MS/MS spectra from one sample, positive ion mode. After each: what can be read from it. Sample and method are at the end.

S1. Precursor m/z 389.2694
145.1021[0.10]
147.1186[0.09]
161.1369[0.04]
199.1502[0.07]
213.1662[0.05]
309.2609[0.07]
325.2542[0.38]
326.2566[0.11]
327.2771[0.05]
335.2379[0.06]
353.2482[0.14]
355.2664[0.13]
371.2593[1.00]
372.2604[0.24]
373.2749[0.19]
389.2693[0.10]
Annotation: [M+H]+ of C24H36O4; a weak lead is 3,12-Diketocholanic acid, CC(CCC(=O)O)C1CCC2C3CCC4CC(=O)CCC4(C)C3CC(=O)C12C or something close to it. Likely class: Steroids and steroid derivatives. Estimated probability 0.51. RT 5.0 min.
Possible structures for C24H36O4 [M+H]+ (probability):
  3,12-Diketocholanic acid, CC(CCC(=O)O)C1CCC2C3CCC4CC(=O)CCC4(C)C3CC(=O)C12C (32%)
  7,12-Dioxo-5beta-cholan-24-oic acid, CC(CCC(=O)O)C1CCC2C3C(=O)CC4CCCCC4(C)C3CC(=O)C12C (5%)
  none of these (63%)
Peak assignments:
  389.2693: precursor
  371.2593: C24H35O3+ loss of H2O
  353.2482: C24H33O2+ loss of 2 H2O
  335.2379: C24H31O+ loss of 3 H2O
  325.2542: C23H33O+ loss of CH2O2 + H2O
  145.1021: C11H13+

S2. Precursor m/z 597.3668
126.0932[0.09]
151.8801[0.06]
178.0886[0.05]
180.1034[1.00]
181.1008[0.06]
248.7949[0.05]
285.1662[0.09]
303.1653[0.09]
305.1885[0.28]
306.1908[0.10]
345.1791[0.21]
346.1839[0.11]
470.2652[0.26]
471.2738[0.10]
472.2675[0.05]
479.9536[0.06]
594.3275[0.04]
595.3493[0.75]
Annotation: Tentatively Stercobilinogen, CCC1C(=O)NC(Cc2[nH]c(Cc3[nH]c(CC4NC(=O)C(C)C4CC)c(C)c3CCC(=O)O)c(CCC(=O)O)c2C)C1C (C33H48N4O6, [M+H]+). Likely class: Tetrapyrroles and derivatives. Estimated probability 0.70. RT 4.7 min.
Possible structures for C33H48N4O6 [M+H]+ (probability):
  Stercobilinogen, CCC1C(=O)NC(Cc2[nH]c(Cc3[nH]c(CC4NC(=O)C(C)C4CC)c(C)c3CCC(=O)O)c(CCC(=O)O)c2C)C1C (70%)
  none of these (30%)
Peak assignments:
  471.2738: C28H39O6+ loss of C5H10N4
  470.2652: C26H36N3O5+ loss of C7H13NO
  303.1653: C12H23N4O5+
  285.1662: C22H21+
  181.1008: C14H13+
  180.1034: C10H14NO2+

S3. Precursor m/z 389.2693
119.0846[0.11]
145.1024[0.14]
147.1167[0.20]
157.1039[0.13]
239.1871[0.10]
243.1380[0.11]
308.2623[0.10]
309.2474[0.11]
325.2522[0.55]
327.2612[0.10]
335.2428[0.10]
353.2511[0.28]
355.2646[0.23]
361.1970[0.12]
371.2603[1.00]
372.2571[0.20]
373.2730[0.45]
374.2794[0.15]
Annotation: Likely formula C24H36O4 ([M+H]+, ion C24H37O4+). Likely class: Steroids and steroid derivatives. Estimated probability 0.72. RT 5.0 min.
Possible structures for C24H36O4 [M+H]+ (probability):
  3,12-Diketocholanic acid, CC(CCC(=O)O)C1CCC2C3CCC4CC(=O)CCC4(C)C3CC(=O)C12C (33%)
  9(11),(5beta)-Cholenic acid-3alpha-ol-12-one, CC(CCC(=O)O)C1CCC2C3CCC4CC(O)CCC4(C)C3=CC(=O)C12C (5%)
  7,12-Dioxo-5beta-cholan-24-oic acid, CC(CCC(=O)O)C1CCC2C3C(=O)CC4CCCCC4(C)C3CC(=O)C12C (4%)
  none of these (58%)
Peak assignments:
  371.2603: C24H35O3+ loss of H2O
  325.2522: C23H33O+ loss of CH2O2 + H2O
  243.1380: C16H19O2+ loss of C8H18O2
  147.1167: C11H15+
  145.1024: C11H13+
  119.0846: C9H11+

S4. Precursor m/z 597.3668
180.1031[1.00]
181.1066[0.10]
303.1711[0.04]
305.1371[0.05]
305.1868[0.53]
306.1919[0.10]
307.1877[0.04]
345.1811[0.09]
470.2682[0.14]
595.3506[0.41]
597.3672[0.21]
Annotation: Likely Stercobilinogen, CCC1C(=O)NC(Cc2[nH]c(Cc3[nH]c(CC4NC(=O)C(C)C4CC)c(C)c3CCC(=O)O)c(CCC(=O)O)c2C)C1C (C33H48N4O6, [M+H]+). Likely class: Tetrapyrroles and derivatives. Estimated probability 0.71. RT 4.7 min.
Possible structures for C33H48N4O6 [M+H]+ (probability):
  Stercobilinogen, CCC1C(=O)NC(Cc2[nH]c(Cc3[nH]c(CC4NC(=O)C(C)C4CC)c(C)c3CCC(=O)O)c(CCC(=O)O)c2C)C1C (71%)
  none of these (29%)
Peak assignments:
  597.3672: precursor
  345.1811: C19H25N2O4+
  307.1877: C13H27N2O6+
  305.1868: C17H25N2O3+
  303.1711: C17H23N2O3+
  180.1031: C10H14NO2+

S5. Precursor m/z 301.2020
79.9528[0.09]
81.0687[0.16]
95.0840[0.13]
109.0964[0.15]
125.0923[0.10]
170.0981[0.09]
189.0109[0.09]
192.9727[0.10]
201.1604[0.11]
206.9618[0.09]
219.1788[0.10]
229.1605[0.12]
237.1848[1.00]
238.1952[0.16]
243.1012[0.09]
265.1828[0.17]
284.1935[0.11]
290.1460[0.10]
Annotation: Tentative composition C16H29O5+. Estimated probability 0.61. RT 4.2 min.
Peak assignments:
  237.1848: C15H25O2+ loss of CH2O2 + H2O
  229.1605: C16H21O+ loss of H8O4
  81.0687: C6H9+

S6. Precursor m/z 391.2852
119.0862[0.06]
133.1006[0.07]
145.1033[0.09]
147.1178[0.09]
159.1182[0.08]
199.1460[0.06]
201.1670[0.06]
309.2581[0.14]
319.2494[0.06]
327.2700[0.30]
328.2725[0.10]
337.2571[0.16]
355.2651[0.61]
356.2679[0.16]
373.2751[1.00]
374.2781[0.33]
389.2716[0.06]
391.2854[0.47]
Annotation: Tentatively 12-Ketolithocholic acid, CC(CCC(=O)O)C1CCC2C3CCC4CC(O)CCC4(C)C3CC(=O)C12C (C24H38O4, [M+H]+). Likely class: Steroids and steroid derivatives. Estimated probability 0.58. RT 4.8 min.
Possible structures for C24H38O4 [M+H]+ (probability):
  12-Ketolithocholic acid, CC(CCC(=O)O)C1CCC2C3CCC4CC(O)CCC4(C)C3CC(=O)C12C (58%)
  CC(CCC(=O)O)C1CCC2C3CCC4CCCCC4(C)C3C(=O)C(O)C12C (7%)
  3beta-Hydroxy-11-oxo-5beta-cholan-24-oic Acid, CC(CCC(=O)O)C1CCC2C3CCC4CC(O)CCC4(C)C3C(=O)CC12C (4%)
  3a,7k-chenodeoxy-cholic-acid, CC(CCC(=O)O)C1CCC2C3C(=O)CC4CC(O)CCC4(C)C3CCC12C (4%)
  7beta-Hydroxy-12-oxo-5beta-cholan-24-oic Acid, CC(CCC(=O)O)C1CCC2C3C(O)CC4CCCCC4(C)C3CC(=O)C12C (4%)
  none of these (23%)
Peak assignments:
  391.2854: precursor
  373.2751: C24H37O3+ loss of H2O
  355.2651: C24H35O2+ loss of 2 H2O
  327.2700: C23H35O+ loss of CH2O2 + H2O
  309.2581: C23H33+ loss of CH6O4
  147.1178: C11H15+
  133.1006: C10H13+
  119.0862: C9H11+

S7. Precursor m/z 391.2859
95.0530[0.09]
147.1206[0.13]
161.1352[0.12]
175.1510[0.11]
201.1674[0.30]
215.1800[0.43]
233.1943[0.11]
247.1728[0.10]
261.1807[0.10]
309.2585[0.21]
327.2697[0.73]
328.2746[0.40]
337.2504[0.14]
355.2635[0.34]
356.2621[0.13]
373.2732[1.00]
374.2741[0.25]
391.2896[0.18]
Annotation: [M+H]+ of C24H38O4; a weak lead is 12-Ketolithocholic acid, CC(CCC(=O)O)C1CCC2C3CCC4CC(O)CCC4(C)C3CC(=O)C12C or something close to it. Likely class: Steroids and steroid derivatives. Estimated probability 0.52. RT 4.7 min.
Possible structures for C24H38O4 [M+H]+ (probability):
  12-Ketolithocholic acid, CC(CCC(=O)O)C1CCC2C3CCC4CC(O)CCC4(C)C3CC(=O)C12C (24%)
  3beta-Hydroxy-11-oxo-5beta-cholan-24-oic Acid, CC(CCC(=O)O)C1CCC2C3CCC4CC(O)CCC4(C)C3C(=O)CC12C (8%)
  3a,7k-chenodeoxy-cholic-acid, CC(CCC(=O)O)C1CCC2C3C(=O)CC4CC(O)CCC4(C)C3CCC12C (5%)
  none of these (63%)
Peak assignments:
  373.2732: C24H37O3+ loss of H2O
  355.2635: C24H35O2+ loss of 2 H2O
  337.2504: C24H33O+ loss of 3 H2O
  327.2697: C23H35O+ loss of CH2O2 + H2O
  309.2585: C23H33+ loss of CH6O4
  215.1800: C16H23+ loss of C8H16O4

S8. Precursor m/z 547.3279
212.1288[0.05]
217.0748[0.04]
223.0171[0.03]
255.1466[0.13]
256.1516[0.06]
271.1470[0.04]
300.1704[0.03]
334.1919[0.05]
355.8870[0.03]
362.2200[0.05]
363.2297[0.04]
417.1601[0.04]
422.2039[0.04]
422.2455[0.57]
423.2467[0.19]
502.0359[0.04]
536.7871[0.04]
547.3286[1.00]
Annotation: Likely formula C32H42N4O4 ([M+H]+, ion C32H43N4O4+). This scan alone may not settle the call. Estimated probability 0.73. RT 4.5 min.
Peak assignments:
  547.3286: precursor
  334.1919: C21H24N3O+
  300.1704: C17H22N3O2+
  271.1470: C21H19+
  217.0748: C15H9N2+
  212.1288: C11H18NO3+

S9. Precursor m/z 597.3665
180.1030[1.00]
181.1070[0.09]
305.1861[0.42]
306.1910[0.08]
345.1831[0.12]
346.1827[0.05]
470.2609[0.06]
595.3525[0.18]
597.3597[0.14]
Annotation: Likely Stercobilinogen, CCC1C(=O)NC(Cc2[nH]c(Cc3[nH]c(CC4NC(=O)C(C)C4CC)c(C)c3CCC(=O)O)c(CCC(=O)O)c2C)C1C (C33H48N4O6, [M+H]+). Likely class: Tetrapyrroles and derivatives. Estimated probability 0.72. RT 4.7 min.
Possible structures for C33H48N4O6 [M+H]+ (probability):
  Stercobilinogen, CCC1C(=O)NC(Cc2[nH]c(Cc3[nH]c(CC4NC(=O)C(C)C4CC)c(C)c3CCC(=O)O)c(CCC(=O)O)c2C)C1C (72%)
  none of these (28%)
Peak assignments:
  346.1827: C23H24NO2+
  305.1861: C17H25N2O3+
  180.1030: C10H14NO2+

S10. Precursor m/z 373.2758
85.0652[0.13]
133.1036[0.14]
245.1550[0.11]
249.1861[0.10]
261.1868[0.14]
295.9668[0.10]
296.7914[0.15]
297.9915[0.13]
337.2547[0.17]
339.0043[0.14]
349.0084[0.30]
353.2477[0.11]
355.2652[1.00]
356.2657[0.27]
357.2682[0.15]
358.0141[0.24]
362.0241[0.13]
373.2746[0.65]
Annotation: Tentative composition C24H37O3+. RT 5.1 min.

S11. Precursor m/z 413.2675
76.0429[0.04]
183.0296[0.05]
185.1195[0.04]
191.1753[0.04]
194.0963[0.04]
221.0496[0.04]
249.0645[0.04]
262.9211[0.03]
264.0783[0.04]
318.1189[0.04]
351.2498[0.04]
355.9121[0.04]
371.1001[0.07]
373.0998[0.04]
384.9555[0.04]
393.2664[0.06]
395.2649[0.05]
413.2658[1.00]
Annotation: The ion is C24H38NaO4+. Another ion of the same compound would help confirm this. RT 4.7 min.

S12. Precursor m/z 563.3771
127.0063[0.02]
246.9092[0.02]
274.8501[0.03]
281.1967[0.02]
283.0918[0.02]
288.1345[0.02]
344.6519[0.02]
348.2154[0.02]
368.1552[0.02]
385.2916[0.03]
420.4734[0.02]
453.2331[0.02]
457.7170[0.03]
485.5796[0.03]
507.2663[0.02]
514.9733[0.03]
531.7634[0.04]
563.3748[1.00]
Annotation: The ion is C27H56NaO10+. Another ion of the same compound would help confirm this. RT 4.6 min.

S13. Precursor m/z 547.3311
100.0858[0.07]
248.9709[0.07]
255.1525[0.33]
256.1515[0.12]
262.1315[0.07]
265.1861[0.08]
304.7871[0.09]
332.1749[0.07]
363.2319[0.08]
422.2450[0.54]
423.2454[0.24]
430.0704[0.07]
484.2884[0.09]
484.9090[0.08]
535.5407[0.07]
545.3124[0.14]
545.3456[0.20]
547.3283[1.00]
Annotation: Tentative composition C32H43N4O4+. This scan alone may not settle the call. RT 4.5 min.

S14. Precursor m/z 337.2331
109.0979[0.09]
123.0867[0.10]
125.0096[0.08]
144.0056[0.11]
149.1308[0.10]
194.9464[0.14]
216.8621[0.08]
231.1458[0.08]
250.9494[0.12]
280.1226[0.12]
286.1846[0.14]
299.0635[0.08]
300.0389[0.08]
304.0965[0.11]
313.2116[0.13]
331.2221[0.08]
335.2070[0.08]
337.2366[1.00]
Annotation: Tentative composition C18H34NaO4+. Another ion of the same compound would help confirm this. RT 5.1 min.

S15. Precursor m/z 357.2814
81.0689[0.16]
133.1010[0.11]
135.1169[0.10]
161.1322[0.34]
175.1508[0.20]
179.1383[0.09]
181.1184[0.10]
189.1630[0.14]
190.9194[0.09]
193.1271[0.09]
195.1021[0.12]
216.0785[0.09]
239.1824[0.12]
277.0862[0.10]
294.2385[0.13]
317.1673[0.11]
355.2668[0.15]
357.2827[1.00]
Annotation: Low-mass fragments fit 135.1169 C10H15+, 133.1010 C10H13+. RT 4.7 min.

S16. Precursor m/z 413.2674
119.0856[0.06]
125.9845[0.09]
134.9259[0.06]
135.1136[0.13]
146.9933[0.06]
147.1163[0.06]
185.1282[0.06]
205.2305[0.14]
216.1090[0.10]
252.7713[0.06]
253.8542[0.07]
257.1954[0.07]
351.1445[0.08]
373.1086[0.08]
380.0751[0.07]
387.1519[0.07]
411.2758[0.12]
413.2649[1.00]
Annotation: Tentative composition C24H38NaO4+. This scan alone may not settle the call. RT 4.7 min.

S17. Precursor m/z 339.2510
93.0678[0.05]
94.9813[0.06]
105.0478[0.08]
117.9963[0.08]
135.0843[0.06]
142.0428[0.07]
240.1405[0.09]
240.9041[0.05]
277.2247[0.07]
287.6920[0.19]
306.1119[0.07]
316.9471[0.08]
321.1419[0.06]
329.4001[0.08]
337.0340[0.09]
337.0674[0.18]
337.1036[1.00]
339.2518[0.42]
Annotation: Tentative composition C18H36NaO4+. This scan alone may not settle the call. Much of the strong signal is not assigned to this ion. RT 5.5 min.

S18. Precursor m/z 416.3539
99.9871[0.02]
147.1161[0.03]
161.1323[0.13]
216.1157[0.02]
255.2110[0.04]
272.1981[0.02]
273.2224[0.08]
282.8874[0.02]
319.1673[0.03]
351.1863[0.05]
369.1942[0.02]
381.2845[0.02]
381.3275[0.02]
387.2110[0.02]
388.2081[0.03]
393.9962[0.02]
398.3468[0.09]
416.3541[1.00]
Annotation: Tentatively Tomatidine, CC1CCC2(NC1)OC1CC3C4CCC5CC(O)CCC5(C)C4CCC3(C)C1C2C (C27H45NO2, [M+H]+). RT 4.4 min.

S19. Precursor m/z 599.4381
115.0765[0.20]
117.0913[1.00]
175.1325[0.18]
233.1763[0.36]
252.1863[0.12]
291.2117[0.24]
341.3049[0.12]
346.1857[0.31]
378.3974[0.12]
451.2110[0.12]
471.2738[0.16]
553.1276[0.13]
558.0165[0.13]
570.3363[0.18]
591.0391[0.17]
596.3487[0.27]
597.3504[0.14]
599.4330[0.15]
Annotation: [M+H]+ of C30H62O11; a weak lead is PPG (10), CC(O)COC(C)COC(C)COC(C)COC(C)COC(C)COC(C)COC(C)COC(C)COC(C)CO or something close to it. RT 4.9 min.

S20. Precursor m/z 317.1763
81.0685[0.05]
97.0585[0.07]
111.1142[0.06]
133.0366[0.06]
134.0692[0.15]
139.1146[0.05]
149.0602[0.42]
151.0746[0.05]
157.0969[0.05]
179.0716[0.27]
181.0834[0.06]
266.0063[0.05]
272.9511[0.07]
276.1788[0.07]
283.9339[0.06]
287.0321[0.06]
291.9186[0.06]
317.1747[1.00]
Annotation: Tentative composition C19H25O4+. RT 4.8 min.

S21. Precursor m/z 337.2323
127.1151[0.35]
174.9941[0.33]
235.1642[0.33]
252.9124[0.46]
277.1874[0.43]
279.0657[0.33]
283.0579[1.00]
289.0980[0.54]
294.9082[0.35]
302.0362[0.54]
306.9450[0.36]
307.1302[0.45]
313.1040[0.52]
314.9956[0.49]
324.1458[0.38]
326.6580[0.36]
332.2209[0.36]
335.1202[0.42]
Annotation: Tentative composition C18H34NaO4+. Another ion of the same compound would help confirm this. RT 5.1 min.

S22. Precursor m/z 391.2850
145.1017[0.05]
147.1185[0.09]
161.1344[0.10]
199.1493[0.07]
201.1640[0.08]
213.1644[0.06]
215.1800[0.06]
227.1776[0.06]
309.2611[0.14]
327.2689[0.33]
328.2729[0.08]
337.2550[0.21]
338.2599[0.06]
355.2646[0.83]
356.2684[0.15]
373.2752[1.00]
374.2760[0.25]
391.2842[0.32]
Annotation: Tentatively 12-Ketolithocholic acid, CC(CCC(=O)O)C1CCC2C3CCC4CC(O)CCC4(C)C3CC(=O)C12C (C24H38O4, [M+H]+). Likely class: Steroids and steroid derivatives. Estimated probability 0.59. RT 4.8 min.
Possible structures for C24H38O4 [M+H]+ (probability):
  12-Ketolithocholic acid, CC(CCC(=O)O)C1CCC2C3CCC4CC(O)CCC4(C)C3CC(=O)C12C (59%)
  CC(CCC(=O)O)C1CCC2C3CCC4CCCCC4(C)C3C(=O)C(O)C12C (7%)
  3beta-Hydroxy-11-oxo-5beta-cholan-24-oic Acid, CC(CCC(=O)O)C1CCC2C3CCC4CC(O)CCC4(C)C3C(=O)CC12C (4%)
  3a,7k-chenodeoxy-cholic-acid, CC(CCC(=O)O)C1CCC2C3C(=O)CC4CC(O)CCC4(C)C3CCC12C (4%)
  7beta-Hydroxy-12-oxo-5beta-cholan-24-oic Acid, CC(CCC(=O)O)C1CCC2C3C(O)CC4CCCCC4(C)C3CC(=O)C12C (4%)
  none of these (22%)
Peak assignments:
  391.2842: precursor
  373.2752: C24H37O3+ loss of H2O
  355.2646: C24H35O2+ loss of 2 H2O
  337.2550: C24H33O+ loss of 3 H2O
  327.2689: C23H35O+ loss of CH2O2 + H2O
  215.1800: C16H23+ loss of C8H16O4
  213.1644: C16H21+ loss of C8H18O4
  201.1640: C15H21+ loss of C9H18O4
  199.1493: C15H19+ loss of C9H20O4
  145.1017: C11H13+

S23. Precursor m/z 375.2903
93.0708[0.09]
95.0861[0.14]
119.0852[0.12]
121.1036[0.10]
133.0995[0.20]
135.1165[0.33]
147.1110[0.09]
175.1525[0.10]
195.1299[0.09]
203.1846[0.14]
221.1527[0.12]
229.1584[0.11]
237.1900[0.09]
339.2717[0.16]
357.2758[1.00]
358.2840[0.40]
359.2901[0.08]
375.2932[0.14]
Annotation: The ion is C24H39O3+. This scan alone may not settle the call. RT 4.8 min.

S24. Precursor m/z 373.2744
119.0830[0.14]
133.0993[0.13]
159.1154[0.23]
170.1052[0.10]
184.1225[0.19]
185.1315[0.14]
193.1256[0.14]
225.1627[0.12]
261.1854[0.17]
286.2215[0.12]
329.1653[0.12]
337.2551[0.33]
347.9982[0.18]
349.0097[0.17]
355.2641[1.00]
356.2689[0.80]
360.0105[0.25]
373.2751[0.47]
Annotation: Likely formula C24H36O3 ([M+H]+, ion C24H37O3+). Estimated probability 0.72. RT 5.1 min.
Peak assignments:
  373.2751: precursor
  355.2641: C24H35O2+ loss of H2O
  337.2551: C24H33O+ loss of 2 H2O
  261.1854: C17H25O2+ loss of C7H12O
  225.1627: C17H21+ loss of C7H16O3
  185.1315: C14H17+ loss of C10H20O3

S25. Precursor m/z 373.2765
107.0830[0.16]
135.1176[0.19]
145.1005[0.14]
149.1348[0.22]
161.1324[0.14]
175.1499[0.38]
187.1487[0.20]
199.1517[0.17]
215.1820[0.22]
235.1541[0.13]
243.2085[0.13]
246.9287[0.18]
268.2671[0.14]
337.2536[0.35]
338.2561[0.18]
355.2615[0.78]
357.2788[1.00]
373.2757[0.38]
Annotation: Tentative composition C24H37O3+. Possibly formed in the source. RT 5.3 min.

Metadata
Organism: Homo sapiens
Acquired on: impact
Preparation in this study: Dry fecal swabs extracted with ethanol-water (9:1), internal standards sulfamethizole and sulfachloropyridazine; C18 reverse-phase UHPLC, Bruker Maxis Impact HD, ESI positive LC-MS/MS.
Clinical group: healthy
Material: feces
Time: day 12
Method: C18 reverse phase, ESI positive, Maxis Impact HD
Extract: ethanol-water (9:1)
Study: Malawi Legume Study
